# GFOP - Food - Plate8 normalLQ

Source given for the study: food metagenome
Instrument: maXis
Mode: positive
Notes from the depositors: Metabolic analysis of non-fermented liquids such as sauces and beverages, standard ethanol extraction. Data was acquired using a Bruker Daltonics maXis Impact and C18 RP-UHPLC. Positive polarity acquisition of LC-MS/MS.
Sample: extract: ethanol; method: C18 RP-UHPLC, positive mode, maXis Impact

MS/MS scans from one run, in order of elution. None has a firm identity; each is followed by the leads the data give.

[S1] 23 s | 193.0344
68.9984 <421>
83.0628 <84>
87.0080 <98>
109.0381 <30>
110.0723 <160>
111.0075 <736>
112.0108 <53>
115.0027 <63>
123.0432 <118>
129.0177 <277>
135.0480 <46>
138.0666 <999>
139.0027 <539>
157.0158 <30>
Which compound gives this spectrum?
The ion is C6H9O7+. Another ion of the same compound would help confirm this.

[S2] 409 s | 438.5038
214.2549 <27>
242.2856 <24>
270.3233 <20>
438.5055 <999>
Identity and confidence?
Ion formula probably C30H64N+.

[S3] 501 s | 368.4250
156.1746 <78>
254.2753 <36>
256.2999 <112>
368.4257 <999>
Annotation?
Likely methyltrioctylammonium, CCCCCCCC[N+](C)(CCCCCCCC)CCCCCCCC (C25H54N, [M]+).
Assigned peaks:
  m/z 368.4257 C25H54N+ precursor
  m/z 256.2999 C17H38N+
  m/z 156.1746 C10H22N+
Structure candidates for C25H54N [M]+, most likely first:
  0.75 methyltrioctylammonium, CCCCCCCC[N+](C)(CCCCCCCC)CCCCCCCC
  0.25 none of these

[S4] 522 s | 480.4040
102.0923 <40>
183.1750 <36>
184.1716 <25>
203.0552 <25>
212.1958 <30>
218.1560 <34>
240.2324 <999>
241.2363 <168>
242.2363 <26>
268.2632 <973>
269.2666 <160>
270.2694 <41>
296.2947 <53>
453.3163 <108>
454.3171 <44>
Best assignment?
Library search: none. Ranked ion formulas (unconfirmed): C29H54NO4+, score 0.79. If C29H54NO4+: peaks explained: 296.2947 C19H38NO+, 268.2632 C17H34NO+, 240.2324 C15H30NO+.

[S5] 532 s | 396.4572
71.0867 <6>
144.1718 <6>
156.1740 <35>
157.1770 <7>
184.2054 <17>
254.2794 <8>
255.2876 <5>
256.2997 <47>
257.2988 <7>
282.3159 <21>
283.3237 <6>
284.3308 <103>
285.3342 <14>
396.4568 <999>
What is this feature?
[M]+ of C27H58N; a weak lead is decyl-methyl-dioctylazanium, CCCCCCCCCC[N+](C)(CCCCCCCC)CCCCCCCC or something close to it. Likely class: Organonitrogen compounds.
Assigned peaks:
  m/z 396.4568 C27H58N+ precursor
  m/z 284.3308 C19H42N+
  m/z 282.3159 C19H40N+
  m/z 256.2997 C17H38N+
  m/z 184.2054 C12H26N+
  m/z 156.1740 C10H22N+
Structure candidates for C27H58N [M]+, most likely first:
  0.58 decyl-methyl-dioctylazanium, CCCCCCCCCC[N+](C)(CCCCCCCC)CCCCCCCC
  0.42 none of these

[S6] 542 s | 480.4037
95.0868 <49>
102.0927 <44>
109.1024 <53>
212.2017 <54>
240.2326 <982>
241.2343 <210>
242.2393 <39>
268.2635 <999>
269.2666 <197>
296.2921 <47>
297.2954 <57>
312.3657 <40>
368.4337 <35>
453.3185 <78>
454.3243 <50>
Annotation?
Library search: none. Ranked ion formulas (unconfirmed): C29H54NO4+, score 0.66. If C29H54NO4+: peaks explained: 268.2635 C17H34NO+, 240.2326 C15H30NO+, 212.2017 C13H26NO+.

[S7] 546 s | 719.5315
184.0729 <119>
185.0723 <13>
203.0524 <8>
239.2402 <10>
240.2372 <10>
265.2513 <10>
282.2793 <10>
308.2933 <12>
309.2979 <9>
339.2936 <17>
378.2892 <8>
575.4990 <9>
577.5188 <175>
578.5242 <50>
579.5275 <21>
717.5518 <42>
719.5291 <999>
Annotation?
Probably PC 30:2, C38H72NO8P, as [M+NH4]+.
Assigned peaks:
  m/z 719.5291 C38H76N2O8P+ precursor
  m/z 308.2933 C20H38NO+
  m/z 282.2793 C18H36NO+
  m/z 265.2513 C18H33O+
  m/z 184.0729 C5H15NO4P+

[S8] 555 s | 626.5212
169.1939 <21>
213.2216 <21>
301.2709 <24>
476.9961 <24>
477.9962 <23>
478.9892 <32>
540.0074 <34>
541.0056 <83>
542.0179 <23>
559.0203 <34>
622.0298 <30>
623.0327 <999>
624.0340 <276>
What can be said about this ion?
Ion formula probably C33H72NO9+. Some main peaks are unassigned, so the spectrum may be mixed.

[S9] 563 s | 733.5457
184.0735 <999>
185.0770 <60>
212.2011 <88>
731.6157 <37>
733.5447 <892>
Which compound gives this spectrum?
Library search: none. Ranked ion formulas (unconfirmed): C39H78N2O8P+, score 0.14.

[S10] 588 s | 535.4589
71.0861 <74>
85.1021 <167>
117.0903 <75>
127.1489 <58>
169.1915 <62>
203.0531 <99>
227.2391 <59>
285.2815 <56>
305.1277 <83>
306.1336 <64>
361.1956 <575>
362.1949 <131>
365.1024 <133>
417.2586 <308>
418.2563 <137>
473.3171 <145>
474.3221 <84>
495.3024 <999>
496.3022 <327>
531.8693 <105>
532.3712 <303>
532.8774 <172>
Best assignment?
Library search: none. No confident formula. Fragments with one fitting formula: 127.1489 C9H19+, 71.0861 C5H11+.

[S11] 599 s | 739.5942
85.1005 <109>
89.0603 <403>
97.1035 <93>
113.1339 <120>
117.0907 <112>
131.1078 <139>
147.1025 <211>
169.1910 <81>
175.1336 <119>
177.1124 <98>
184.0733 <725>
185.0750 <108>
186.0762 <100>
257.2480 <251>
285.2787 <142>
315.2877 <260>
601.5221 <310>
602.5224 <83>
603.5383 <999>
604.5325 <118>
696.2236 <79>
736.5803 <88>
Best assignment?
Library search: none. No confident formula. Fragments with one fitting formula: 89.0603 C4H9O2+, 85.1005 C6H13+. Commonly read as 89.0603 (polyethylene glycol unit), though other structures fit.

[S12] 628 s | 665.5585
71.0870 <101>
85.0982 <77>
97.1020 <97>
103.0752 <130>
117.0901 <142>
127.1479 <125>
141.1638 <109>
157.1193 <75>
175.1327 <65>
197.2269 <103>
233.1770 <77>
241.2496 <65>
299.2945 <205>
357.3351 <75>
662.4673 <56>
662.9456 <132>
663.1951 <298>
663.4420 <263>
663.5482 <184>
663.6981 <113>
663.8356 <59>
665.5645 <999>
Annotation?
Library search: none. No confident formula. Fragments with one fitting formula: 141.1638 C10H21+, 127.1479 C9H19+, 103.0752 C5H11O2+, 97.1020 C7H13+.

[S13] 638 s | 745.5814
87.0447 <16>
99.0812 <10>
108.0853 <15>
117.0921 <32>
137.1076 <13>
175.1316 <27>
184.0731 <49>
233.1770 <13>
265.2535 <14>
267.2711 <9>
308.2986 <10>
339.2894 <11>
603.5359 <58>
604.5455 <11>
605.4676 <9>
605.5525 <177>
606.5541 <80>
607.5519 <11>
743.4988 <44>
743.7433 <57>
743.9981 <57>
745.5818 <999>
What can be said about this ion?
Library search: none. No confident formula. Fragments with one fitting formula: 137.1076 C8H13N2+, 99.0812 C6H11O+, 87.0447 C4H7O2+.

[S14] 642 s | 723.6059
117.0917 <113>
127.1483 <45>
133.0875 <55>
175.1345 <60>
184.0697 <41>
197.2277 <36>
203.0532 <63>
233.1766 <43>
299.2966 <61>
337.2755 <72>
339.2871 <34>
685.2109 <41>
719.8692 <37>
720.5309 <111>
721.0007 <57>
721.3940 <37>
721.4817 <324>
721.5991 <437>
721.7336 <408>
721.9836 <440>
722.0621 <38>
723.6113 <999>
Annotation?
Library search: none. No confident formula. Fragments with one fitting formula: 127.1483 C9H19+, 117.0917 C6H13O2+.

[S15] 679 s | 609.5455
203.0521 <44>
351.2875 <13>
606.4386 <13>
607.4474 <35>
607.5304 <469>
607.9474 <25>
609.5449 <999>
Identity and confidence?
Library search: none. Ranked ion formulas (unconfirmed): C38H73O5+, score 0.63. The first would be C38H72O5 as [M+H]+.
